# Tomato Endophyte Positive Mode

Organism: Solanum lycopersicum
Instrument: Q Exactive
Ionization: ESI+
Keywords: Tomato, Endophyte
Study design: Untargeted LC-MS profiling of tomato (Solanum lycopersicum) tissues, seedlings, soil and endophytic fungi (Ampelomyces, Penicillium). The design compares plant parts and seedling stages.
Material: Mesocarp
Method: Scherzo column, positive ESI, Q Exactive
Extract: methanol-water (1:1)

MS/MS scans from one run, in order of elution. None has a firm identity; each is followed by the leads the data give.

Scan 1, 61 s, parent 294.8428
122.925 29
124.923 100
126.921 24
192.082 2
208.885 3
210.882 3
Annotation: Reads as inorganic or metal-containing ion. (p = 0.80)

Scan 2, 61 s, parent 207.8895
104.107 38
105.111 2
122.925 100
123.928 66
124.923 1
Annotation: Reads as inorganic or metal-containing ion. (p = 0.80)

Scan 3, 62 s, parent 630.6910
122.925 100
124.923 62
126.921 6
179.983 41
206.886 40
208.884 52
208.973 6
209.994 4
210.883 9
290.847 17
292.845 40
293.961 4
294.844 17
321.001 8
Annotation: Reads as inorganic or metal-containing ion. (p = 0.80)

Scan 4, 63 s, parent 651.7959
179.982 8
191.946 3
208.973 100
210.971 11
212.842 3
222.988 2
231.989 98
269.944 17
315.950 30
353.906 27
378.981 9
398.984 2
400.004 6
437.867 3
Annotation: Reads as inorganic or metal-containing ion. (p = 0.80)

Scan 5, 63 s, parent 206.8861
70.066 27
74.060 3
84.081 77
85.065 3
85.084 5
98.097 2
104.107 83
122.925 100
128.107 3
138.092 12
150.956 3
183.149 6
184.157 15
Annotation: No annotation.

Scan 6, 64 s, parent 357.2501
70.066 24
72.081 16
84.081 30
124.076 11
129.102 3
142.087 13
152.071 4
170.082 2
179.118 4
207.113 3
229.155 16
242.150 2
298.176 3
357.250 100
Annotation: Neutral losses: C3H9N to 298.176. Low-mass fragments fit 170.082 C8H12NO3+, 152.071 C8H10NO2+, 142.087 C7H12NO2+, 129.102 C6H13N2O+, 124.076 C7H10NO+, 84.081 C5H10N+, 72.081 C4H10N+, 70.066 C4H8N+. Often a marker: 84.081 (lysine or pipecolate immonium), 70.066 (proline immonium); isomers are possible. Tentative formulas, best first: C17H33N4O4+, score 0.36.

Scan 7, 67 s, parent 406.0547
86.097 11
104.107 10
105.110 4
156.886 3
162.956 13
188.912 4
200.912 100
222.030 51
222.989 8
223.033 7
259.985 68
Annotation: Low-mass fragments fit 104.107 C5H14NO+, 86.097 C5H12N+.

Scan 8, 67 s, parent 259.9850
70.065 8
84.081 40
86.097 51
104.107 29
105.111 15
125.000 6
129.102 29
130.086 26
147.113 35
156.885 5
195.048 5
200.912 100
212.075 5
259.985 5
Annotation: Neutral losses: C3H9N to 200.912.

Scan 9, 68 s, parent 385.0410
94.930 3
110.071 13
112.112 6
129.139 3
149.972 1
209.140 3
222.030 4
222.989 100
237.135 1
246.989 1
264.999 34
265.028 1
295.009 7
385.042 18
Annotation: Neutral losses: C6H10O5 to 222.989. Low-mass fragments fit 112.112 C7H14N+, 110.071 C5H8N3+.

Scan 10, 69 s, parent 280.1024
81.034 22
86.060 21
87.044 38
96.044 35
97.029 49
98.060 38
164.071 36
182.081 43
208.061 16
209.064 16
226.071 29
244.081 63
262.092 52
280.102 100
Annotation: C10H18NO8+; most likely C10H17NO8 as [M+H]+. No structure assigned. (p = 0.80).
Peak assignments: m/z 280.102 precursor; m/z 262.092 C10H16NO7+ loss of H2O; m/z 244.081 C10H14NO6+ loss of 2 H2O; m/z 226.071 C10H12NO5+ loss of 3 H2O; m/z 208.061 C10H10NO4+ loss of H8O4; m/z 182.081 C9H12NO3+ loss of CH6O5; m/z 164.071 C9H10NO2+; m/z 98.060 C5H8NO+; m/z 97.029 C5H5O2+; m/z 96.044 C5H6NO+; m/z 87.044 C4H7O2+; m/z 86.060 C4H8NO+; m/z 81.034 C5H5O+
Ranked candidates for C10H17NO8 [M+H]+: O=C(O)CCCNC(=O)C1OC(O)C(O)C(O)C1O (in silico): 0.12; other: 0.88

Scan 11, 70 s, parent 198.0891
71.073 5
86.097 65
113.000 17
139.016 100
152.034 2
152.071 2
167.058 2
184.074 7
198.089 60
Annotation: The ion is C6H17NO4P+. (p = 1.00).
Peak assignments: m/z 198.089 precursor; m/z 184.074 C5H15NO4P+ loss of CH2; m/z 139.016 C3H8O4P+ loss of C3H9N; m/z 113.000 CH6O4P+ loss of C5H11N; m/z 86.097 C5H12N+
Ranked candidates for C6H16NO4P [M+H]+: 2-[hydroxy(methoxy)phosphoryl]oxyethyl-trimethylazanium, COP(=O)([O-])OCC[N+](C)(C)C: 0.30; other: 0.70

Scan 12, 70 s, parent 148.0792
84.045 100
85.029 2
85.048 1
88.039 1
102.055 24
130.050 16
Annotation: Likely Glutamine, NC(=O)CCC(N)C(=O)O (C5H10N2O3, [M+H]+). Class: Carboxylic acids and derivatives. The selected precursor is its M+1 isotope peak. (p = 0.82)

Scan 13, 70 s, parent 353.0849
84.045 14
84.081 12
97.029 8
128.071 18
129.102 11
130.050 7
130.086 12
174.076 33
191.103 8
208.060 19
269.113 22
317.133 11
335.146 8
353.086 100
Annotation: Low-mass fragments fit 130.050 C5H8NO3+, 129.102 C6H13N2O+, 97.029 C5H5O2+, 84.081 C5H10N+, 84.045 C4H6NO+. Often a marker: 84.081 (lysine or pipecolate immonium), 84.045 (glutamate or glutamine fragment); isomers are possible. Tentative formulas, best first: C12H21N2O6S2+, score 0.11.

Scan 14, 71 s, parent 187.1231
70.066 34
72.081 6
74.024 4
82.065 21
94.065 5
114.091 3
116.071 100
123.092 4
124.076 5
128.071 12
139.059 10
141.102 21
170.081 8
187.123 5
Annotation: Tentative composition C12H15N2+. May be an in-source fragment. Much of the strong signal is not assigned to this ion.

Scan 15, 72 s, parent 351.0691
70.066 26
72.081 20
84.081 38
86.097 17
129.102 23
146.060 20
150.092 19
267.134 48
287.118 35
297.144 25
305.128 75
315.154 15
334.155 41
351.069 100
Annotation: Low-mass fragments fit 150.092 C9H12NO+, 86.097 C5H12N+, 84.081 C5H10N+, 72.081 C4H10N+, 70.066 C4H8N+. Often a marker: 86.097 (leucine or isoleucine immonium), 84.081 (lysine or pipecolate immonium), 70.066 (proline immonium); isomers are possible.

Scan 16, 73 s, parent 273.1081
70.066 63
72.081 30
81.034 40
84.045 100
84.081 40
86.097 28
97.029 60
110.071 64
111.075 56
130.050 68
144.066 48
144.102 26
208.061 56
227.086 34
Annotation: Tentative composition C11H17N2O6+. Class: Carboxylic acids and derivatives. (p = 0.80).
Peak assignments: m/z 208.061 C10H10NO4+ loss of CH7NO2; m/z 144.102 C7H14NO2+; m/z 144.066 C6H10NO3+; m/z 130.050 C5H8NO3+; m/z 97.029 C5H5O2+; m/z 86.097 C5H12N+; m/z 84.081 C5H10N+; m/z 84.045 C4H6NO+; m/z 81.034 C5H5O+; m/z 72.081 C4H10N+; m/z 70.066 C4H8N+

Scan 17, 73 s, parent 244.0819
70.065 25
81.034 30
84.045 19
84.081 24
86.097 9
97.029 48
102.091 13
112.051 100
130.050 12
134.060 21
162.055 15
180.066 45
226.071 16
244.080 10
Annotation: The ion is C10H14NO6+. Class: Carboxylic acids and derivatives. (p = 0.99).
Peak assignments: m/z 244.080 precursor; m/z 226.071 C10H12NO5+ loss of H2O; m/z 180.066 C9H10NO3+ loss of CH2O2 + H2O; m/z 162.055 C9H8NO2+ loss of CH6O4; m/z 134.060 C8H8NO+; m/z 130.050 C5H8NO3+; m/z 97.029 C5H5O2+; m/z 84.081 C5H10N+; m/z 84.045 C4H6NO+; m/z 81.034 C5H5O+; m/z 70.065 C4H8N+

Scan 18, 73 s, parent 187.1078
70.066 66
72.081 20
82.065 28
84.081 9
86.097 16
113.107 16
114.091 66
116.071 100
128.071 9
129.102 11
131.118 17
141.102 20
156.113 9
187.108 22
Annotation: C8H15N2O3+; most likely C8H14N2O3 as [M+H]+. No structure assigned. This scan alone may not settle the call. (p = 0.79).
Peak assignments: m/z 187.108 precursor; m/z 141.102 C7H13N2O+ loss of CH2O2; m/z 131.118 C6H15N2O+ loss of C2O2; m/z 129.102 C6H13N2O+ loss of C2H2O2; m/z 128.071 C6H10NO2+ loss of C2H5NO; m/z 116.071 C5H10NO2+ loss of C3H5NO; m/z 114.091 C6H12NO+ loss of C2H3NO2; m/z 113.107 C6H13N2+ loss of C2H2O3; m/z 86.097 C5H12N+; m/z 84.081 C5H10N+; m/z 82.065 C5H8N+; m/z 72.081 C4H10N+; m/z 70.066 C4H8N+
Ranked candidates for C8H14N2O3 [M+H]+: Alanyl-proline, CC(N)C(=O)N1CCCC1C(=O)O: 0.14; other: 0.86

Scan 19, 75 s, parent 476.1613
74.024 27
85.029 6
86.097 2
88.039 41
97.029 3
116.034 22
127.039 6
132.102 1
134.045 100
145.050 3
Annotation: Tentative composition C16H30NO15+. Another ion of the same compound would help confirm this. (p = 0.56).
Peak assignments: m/z 134.045 C4H8NO4+; m/z 127.039 C6H7O3+; m/z 116.034 C4H6NO3+; m/z 88.039 C3H6NO2+; m/z 85.029 C4H5O2+; m/z 74.024 C2H4NO2+

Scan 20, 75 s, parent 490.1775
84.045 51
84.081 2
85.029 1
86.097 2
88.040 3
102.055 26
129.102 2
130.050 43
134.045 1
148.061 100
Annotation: Reads as magnesium adduct ion (MgC17H30N4O11+). (p = 0.56)

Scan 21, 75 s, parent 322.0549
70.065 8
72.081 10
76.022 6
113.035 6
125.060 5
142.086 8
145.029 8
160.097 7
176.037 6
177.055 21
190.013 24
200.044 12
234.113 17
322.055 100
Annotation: Neutral losses: C5H8O4 to 190.013. Low-mass fragments fit 125.060 C7H9O2+, 113.035 C4H5N2O2+, 72.081 C4H10N+, 70.065 C4H8N+. Often a marker: 70.065 (proline immonium); isomers are possible.

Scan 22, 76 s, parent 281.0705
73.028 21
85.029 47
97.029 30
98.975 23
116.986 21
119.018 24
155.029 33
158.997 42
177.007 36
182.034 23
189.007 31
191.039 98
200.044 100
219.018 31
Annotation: Reads as calcium adduct ion (CaC12H17O5+). (p = 0.55)

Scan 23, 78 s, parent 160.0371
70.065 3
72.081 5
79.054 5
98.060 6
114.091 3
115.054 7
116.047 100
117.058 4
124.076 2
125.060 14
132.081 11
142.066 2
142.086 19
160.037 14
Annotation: C7H7NNaO2+; most likely C7H7NO2 as [M+Na]+. No structure assigned. (p = 0.85).
Peak assignments: m/z 160.037 precursor; m/z 116.047 C6H7NNa+ loss of CO2; m/z 79.054 C6H7+ loss of CNNaO2
Ranked candidates for C7H7NO2 [M+Na]+: 2-Pyridylacetic acid, O=C(O)Cc1ccccn1: 0.06; 6-methylpyridine-2-carboxylic acid, Cc1cccc(C(=O)O)n1: 0.05; other: 0.89

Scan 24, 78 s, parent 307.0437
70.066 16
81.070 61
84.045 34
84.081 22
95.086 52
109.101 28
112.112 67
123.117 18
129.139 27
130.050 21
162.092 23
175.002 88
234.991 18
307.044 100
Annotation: Tentatively Inosine, O=c1nc[nH]c2c1ncn2C1OC(CO)C(O)C1O (C10H12N4O5, [M+K]+). Another ion of the same compound would help confirm this. (p = 0.65).
Peak assignments: m/z 307.044 precursor; m/z 175.002 C5H4KN4O+; m/z 130.050 C5H8NO3+; m/z 95.086 C7H11+; m/z 84.081 C5H10N+; m/z 84.045 C4H6NO+; m/z 81.070 C6H9+; m/z 70.066 C4H8N+

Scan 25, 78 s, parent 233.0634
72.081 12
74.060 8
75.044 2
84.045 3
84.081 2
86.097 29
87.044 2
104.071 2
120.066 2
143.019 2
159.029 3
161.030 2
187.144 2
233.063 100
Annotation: Low-mass fragments fit 87.044 C4H7O2+, 84.045 C4H6NO+, 75.044 C3H7O2+, 74.060 C3H8NO+.

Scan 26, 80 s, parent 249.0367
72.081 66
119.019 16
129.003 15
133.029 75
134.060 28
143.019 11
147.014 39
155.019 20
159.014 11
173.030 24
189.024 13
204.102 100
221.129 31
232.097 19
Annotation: Low-mass fragments fit 72.081 C4H10N+.

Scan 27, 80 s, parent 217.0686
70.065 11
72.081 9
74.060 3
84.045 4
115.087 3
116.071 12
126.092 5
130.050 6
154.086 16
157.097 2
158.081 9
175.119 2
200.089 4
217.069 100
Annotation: Low-mass fragments fit 84.045 C4H6NO+, 74.060 C3H8NO+, 70.065 C4H8N+. Often a marker: 84.045 (glutamate or glutamine fragment), 70.065 (proline immonium); isomers are possible.

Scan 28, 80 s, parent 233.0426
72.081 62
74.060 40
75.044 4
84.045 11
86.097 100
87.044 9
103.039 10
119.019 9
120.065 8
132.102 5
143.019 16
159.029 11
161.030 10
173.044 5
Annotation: Low-mass fragments fit 103.039 C4H7O3+, 87.044 C4H7O2+, 84.045 C4H6NO+, 74.060 C3H8NO+, 72.081 C4H10N+.

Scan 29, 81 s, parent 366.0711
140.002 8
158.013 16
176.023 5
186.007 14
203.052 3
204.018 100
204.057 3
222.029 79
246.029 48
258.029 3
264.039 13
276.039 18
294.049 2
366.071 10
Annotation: Reads as metal adduct ion. (p = 0.74)
